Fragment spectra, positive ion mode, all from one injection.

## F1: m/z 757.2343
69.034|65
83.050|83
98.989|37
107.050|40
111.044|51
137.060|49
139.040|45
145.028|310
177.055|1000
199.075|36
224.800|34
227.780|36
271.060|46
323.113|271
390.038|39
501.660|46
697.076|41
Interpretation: Likely formula C37H40O17 ([M+H]+, ion C37H41O17+). (p = 0.82). tR 104 s.
Chance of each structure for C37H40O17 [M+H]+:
COc1cc(C=CC(=O)OC2C(C)OC(OCC3OC(OC4=C(c5ccc(O)cc5)OC5=CC(O)C=C(O)C5=C4)C(O)C(O)C3O)C(O)C2O)ccc1O (in silico) 10%
not listed 90%

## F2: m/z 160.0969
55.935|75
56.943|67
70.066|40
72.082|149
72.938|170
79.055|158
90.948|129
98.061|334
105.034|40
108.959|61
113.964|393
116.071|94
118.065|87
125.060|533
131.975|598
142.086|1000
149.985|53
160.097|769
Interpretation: Losses from the precursor: H2O to 142.086, H2O + NH3 to 125.060. Tentative composition C7H14NO3+. (p = 0.71). tR 104 s.

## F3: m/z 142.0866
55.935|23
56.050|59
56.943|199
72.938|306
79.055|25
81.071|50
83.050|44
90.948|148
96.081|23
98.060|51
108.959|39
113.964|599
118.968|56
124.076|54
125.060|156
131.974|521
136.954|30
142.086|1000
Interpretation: Losses from the precursor: NH3 to 125.060. The ion is C7H12NO2+. Some main peaks are unassigned, so the spectrum may be mixed. tR 105 s.

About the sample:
Organism: Solanum tuberosum
Acquired on: Orbitrap
Study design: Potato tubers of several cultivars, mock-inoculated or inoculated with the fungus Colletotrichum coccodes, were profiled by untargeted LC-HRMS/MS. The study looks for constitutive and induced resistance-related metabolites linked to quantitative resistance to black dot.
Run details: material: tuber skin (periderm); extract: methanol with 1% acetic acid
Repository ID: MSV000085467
